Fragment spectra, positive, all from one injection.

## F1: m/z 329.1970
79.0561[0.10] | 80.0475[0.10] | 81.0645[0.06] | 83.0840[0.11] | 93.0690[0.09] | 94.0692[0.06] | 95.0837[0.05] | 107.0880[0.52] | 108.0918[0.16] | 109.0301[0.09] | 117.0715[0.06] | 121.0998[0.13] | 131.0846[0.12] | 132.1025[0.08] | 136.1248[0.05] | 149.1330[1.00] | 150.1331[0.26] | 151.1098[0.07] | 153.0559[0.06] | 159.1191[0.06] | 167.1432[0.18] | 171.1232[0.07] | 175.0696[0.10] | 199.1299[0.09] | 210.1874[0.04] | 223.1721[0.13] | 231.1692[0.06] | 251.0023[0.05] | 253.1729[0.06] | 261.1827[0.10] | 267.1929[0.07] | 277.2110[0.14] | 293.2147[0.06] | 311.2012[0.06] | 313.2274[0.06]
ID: Composition C17H29O6+; not identified further. This scan alone may not settle the call. Eluted at 5.3 min.

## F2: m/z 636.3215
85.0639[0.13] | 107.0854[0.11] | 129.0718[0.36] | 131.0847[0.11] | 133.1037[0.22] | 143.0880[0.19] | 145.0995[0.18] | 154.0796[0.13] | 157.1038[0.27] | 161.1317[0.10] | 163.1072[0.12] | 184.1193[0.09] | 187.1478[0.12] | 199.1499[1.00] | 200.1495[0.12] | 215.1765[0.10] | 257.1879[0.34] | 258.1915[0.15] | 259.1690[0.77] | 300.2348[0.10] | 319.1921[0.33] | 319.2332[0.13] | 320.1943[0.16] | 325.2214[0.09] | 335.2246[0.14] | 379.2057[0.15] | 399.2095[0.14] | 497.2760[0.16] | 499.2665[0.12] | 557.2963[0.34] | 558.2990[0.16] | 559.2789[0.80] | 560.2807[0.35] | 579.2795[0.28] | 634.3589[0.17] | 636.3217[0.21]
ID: Low-mass fragments fit 163.1072 C6H15N2O3+, 161.1317 C12H17+, 131.0847 C10H11+, 107.0854 C8H11+. Eluted at 5.3 min.

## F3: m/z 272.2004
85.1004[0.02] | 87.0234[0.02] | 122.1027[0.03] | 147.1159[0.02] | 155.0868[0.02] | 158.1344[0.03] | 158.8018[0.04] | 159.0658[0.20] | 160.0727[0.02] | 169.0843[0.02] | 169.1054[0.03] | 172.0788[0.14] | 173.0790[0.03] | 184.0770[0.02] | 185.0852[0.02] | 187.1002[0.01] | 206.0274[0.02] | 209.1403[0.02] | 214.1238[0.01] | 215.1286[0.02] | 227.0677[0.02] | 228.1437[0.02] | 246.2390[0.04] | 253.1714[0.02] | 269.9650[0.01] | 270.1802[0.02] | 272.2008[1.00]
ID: Composition C18H26NO+; not identified further. Eluted at 5.3 min.

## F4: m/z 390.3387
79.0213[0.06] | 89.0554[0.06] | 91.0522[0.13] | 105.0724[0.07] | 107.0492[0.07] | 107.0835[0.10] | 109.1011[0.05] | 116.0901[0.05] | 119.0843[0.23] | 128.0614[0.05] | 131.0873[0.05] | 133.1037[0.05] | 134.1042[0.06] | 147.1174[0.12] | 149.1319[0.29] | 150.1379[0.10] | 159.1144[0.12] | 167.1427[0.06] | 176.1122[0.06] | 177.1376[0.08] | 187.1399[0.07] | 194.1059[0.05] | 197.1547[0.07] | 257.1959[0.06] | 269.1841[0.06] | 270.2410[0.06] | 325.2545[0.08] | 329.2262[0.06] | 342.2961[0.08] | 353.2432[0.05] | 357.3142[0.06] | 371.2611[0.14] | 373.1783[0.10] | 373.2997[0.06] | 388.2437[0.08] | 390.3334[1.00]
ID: Low-mass fragments fit 149.1319 C11H17+, 147.1174 C11H15+, 109.1011 C8H13+. Eluted at 5.3 min.

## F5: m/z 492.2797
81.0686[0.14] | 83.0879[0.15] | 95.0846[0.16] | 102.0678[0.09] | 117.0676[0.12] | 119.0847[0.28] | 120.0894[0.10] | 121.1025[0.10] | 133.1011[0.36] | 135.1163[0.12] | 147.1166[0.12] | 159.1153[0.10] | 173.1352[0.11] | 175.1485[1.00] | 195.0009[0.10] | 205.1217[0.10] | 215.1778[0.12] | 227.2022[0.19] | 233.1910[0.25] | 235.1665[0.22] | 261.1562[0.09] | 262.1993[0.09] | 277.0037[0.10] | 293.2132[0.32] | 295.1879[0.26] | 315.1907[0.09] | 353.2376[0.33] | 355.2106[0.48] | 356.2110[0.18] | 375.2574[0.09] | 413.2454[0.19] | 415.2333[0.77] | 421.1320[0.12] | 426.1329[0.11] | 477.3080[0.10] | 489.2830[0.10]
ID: Composition C23H42NO10+; not identified further. This scan alone may not settle the call. (p = 0.92). Eluted at 5.3 min.
Peak assignments: 95.0846 = C7H11+; 119.0847 = C9H11+; 135.1163 = C10H15+; 147.1166 = C11H15+; 175.1485 = C13H19+; 205.1217 = C13H17O2+; 215.1778 = C16H23+; 233.1910 = C16H25O+; 262.1993 = C13H28NO4+; 293.2132 = C21H27N+•; 355.2106 = C19H31O6+; 415.2333 = C21H35O8+

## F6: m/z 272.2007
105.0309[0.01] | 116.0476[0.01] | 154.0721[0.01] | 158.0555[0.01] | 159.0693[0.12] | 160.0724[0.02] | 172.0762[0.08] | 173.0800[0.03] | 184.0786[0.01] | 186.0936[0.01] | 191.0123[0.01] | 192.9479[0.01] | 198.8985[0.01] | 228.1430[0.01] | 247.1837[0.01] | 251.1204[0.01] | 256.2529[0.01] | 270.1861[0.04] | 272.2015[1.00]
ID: Composition C18H26NO+; not identified further. This scan alone may not settle the call. Eluted at 5.3 min.

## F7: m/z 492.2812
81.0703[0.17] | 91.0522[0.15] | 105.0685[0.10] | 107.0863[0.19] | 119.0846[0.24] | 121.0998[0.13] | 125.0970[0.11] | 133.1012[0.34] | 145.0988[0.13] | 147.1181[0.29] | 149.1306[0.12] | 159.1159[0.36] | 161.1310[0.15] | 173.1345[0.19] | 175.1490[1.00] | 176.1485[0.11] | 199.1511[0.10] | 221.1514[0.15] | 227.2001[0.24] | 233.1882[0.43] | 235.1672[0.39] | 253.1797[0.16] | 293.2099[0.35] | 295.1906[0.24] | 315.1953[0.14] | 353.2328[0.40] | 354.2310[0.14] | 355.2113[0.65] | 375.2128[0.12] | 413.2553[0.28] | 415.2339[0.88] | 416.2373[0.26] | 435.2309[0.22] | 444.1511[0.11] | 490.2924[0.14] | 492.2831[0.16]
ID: Ion C23H42NO10+, likely [M+NH4]+ of C23H38O10; structure open. This scan alone may not settle the call. (p = 0.87). Eluted at 5.3 min.
Peak assignments: 81.0703 = C6H9+; 107.0863 = C8H11+; 119.0846 = C9H11+; 159.1159 = C12H15+; 227.2001 = C14H27O2+; 233.1882 = C16H25O+; 253.1797 = C15H25O3+; 293.2099 = C18H29O3+; 295.1906 = C17H27O4+; 315.1953 = C20H27O3+; 353.2328 = C20H33O5+; 355.2113 = C19H31O6+; 413.2553 = C22H37O7+; 415.2339 = C21H35O8+; 492.2831 = C23H42NO10+ precursor

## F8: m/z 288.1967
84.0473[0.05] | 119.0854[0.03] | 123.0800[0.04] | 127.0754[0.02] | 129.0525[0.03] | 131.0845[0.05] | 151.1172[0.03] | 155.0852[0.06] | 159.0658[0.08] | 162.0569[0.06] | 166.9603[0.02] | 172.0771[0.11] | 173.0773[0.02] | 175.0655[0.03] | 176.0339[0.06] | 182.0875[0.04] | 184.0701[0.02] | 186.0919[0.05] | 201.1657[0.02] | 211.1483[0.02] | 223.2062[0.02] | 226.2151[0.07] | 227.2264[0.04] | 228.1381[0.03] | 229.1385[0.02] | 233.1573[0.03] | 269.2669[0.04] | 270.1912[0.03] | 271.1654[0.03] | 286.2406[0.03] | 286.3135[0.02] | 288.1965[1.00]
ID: Tentative composition C18H26NO2+. Eluted at 5.3 min.

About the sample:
Organism: Homo sapiens
MS platform: maXis
Study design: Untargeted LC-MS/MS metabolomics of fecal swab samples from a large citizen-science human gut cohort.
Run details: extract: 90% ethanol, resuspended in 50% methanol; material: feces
Title: AmericanGut3K dataset
